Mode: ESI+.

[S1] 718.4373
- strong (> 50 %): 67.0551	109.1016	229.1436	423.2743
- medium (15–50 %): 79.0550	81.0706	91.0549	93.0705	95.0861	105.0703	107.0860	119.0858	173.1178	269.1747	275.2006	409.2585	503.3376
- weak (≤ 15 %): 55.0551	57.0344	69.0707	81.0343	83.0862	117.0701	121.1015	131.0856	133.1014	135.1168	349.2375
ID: Ion C36H64NO13+, likely [M+NH4]+ of C36H60O13; structure open. CE 27.5.

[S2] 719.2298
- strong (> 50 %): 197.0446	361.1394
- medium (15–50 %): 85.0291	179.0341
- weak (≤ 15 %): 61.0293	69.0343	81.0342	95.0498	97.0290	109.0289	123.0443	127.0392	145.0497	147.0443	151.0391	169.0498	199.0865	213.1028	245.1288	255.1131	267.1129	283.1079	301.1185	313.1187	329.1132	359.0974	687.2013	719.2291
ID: Tentative formulas, best first: C33H39N2O16+, score 0.45. Small ions: 97.0290 C5H5O2+, 85.0291 C4H5O2+, 69.0343 C4H5O+. CE 27.5.

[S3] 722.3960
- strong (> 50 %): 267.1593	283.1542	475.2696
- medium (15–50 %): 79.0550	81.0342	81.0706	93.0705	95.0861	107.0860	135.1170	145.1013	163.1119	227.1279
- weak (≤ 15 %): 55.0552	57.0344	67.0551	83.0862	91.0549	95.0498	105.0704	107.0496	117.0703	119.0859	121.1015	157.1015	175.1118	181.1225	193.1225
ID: Ion formula probably C34H60NO15+. CE 27.5.

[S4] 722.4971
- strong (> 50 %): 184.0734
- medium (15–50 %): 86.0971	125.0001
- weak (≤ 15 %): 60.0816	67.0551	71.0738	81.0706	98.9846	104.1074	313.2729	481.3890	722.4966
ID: A weak lead: PC 29:1;O2, C37H72NO10P, [M+H]+. CE 27.5.

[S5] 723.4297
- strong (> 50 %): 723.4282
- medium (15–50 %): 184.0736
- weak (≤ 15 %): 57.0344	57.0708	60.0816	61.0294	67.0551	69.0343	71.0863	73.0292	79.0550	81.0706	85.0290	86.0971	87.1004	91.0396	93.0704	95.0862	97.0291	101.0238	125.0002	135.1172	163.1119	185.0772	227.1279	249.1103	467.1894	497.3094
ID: Small ions: 95.0862 C7H11+, 86.0971 C5H12N+, 73.0292 C3H5O2+. CE 27.5.

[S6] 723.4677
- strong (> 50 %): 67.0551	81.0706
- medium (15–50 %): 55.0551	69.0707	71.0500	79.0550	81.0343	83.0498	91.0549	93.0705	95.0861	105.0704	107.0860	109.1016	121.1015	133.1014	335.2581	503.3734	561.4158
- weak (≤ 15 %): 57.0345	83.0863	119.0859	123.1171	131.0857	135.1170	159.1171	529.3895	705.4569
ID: Ion formula probably C40H67O11+. CE 27.5.

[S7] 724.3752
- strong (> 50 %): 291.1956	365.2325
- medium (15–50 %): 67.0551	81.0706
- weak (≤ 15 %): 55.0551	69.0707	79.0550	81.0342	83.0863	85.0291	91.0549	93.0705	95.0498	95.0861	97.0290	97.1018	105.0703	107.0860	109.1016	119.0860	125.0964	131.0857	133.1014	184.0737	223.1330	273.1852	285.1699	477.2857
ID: Ion C33H58NO16+, likely [M+NH4]+ of C33H54O16; structure open. CE 27.5.

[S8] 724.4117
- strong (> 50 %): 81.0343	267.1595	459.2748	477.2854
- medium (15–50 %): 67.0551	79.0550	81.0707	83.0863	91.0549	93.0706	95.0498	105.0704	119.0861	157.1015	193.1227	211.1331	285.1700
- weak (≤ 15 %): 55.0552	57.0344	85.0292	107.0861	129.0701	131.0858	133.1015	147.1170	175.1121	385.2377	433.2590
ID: Small ions: 95.0498 C6H7O+, 91.0549 C7H7+, 81.0343 C5H5O+. CE 27.5.

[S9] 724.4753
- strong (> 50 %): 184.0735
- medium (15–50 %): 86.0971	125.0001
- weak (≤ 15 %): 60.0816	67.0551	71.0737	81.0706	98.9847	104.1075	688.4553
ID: Tentative formulas, best first: C36H71NO11P+, score 0.39. Mass differences fit 2 H2O to 688.4553. Small ions: 86.0971 C5H12N+. CE 27.5.

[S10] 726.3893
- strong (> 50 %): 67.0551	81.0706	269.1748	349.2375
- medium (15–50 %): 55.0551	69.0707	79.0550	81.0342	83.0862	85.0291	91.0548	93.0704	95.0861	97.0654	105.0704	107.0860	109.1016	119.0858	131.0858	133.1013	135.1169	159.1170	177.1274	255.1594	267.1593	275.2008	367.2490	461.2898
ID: Small ions: 93.0704 C7H9+, 81.0706 C6H9+, 79.0550 C6H7+. CE 27.5.

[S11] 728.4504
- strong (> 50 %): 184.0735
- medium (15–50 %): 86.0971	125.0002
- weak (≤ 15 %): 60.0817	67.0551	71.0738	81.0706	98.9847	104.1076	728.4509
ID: A weak lead: PS 32:4, C38H66NO10P, [M+H]+. CE 27.5.

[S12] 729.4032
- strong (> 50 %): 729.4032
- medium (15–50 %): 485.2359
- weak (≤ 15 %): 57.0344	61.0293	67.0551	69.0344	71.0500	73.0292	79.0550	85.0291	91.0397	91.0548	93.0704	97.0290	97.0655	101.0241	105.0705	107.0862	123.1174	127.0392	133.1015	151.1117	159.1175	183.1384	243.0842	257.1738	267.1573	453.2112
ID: Ion C35H62NaO14+, likely [M+Na]+ of C35H62O14; structure open. CE 27.5.

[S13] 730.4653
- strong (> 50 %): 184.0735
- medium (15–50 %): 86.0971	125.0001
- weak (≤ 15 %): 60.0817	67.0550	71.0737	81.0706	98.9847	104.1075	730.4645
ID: Likely the lipid PC 30:4;O2 (C38H69NO10P, [M]+). CE 27.5.

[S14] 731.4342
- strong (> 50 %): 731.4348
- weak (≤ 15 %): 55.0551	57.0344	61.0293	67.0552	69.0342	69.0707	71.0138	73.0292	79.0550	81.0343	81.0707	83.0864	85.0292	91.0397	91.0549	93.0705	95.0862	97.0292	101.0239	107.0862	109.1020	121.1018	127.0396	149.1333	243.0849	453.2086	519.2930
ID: Ion C39H64NaO11+, likely [M+Na]+ of C39H64O11; structure open. CE 27.5.

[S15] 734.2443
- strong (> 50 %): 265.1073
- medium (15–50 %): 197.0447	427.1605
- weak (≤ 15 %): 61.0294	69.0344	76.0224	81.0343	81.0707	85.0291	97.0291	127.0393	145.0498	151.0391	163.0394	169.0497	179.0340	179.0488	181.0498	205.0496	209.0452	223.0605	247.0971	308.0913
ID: Tentative formulas, best first: C38H40NO14+, score 0.54. Small ions: 97.0291 C5H5O2+, 85.0291 C4H5O2+. CE 27.5.

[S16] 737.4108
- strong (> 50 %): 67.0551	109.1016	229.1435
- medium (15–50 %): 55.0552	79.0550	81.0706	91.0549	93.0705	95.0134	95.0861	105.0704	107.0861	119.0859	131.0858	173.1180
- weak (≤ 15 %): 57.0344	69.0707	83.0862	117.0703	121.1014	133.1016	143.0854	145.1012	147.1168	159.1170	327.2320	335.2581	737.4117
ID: Ion formula probably C39H61O13+. CE 27.5.

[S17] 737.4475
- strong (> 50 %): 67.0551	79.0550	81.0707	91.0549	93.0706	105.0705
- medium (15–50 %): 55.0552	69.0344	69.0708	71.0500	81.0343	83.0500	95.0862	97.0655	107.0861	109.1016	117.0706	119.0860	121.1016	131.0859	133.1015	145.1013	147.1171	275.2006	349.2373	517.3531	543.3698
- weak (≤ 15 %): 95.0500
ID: Ion C40H65O12+, likely [M+H]+ of C40H64O12; structure open. CE 27.5.

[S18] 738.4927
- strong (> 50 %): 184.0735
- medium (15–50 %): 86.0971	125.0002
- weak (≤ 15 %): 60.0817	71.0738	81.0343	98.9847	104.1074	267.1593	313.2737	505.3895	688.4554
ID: Tentative formulas, best first: C37H73NO11P+, score 0.36. Small ions: 86.0971 C5H12N+. CE 27.5.

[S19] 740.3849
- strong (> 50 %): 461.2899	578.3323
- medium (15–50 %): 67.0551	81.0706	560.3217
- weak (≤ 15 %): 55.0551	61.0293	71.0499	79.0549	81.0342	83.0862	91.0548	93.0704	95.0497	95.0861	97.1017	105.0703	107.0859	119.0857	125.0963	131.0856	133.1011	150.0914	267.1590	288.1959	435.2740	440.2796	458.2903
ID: Tentative formulas, best first: C37H58NO14+, score 0.46. Mass differences fit C6H10O5 to 578.3323, C6H12O6 to 560.3217. Small ions: 81.0706 C6H9+, 81.0342 C5H5O+, 79.0549 C6H7+. CE 27.5.

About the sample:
Study organism: Pleuropterus multiflorus
MS platform: Q Exactive
Study: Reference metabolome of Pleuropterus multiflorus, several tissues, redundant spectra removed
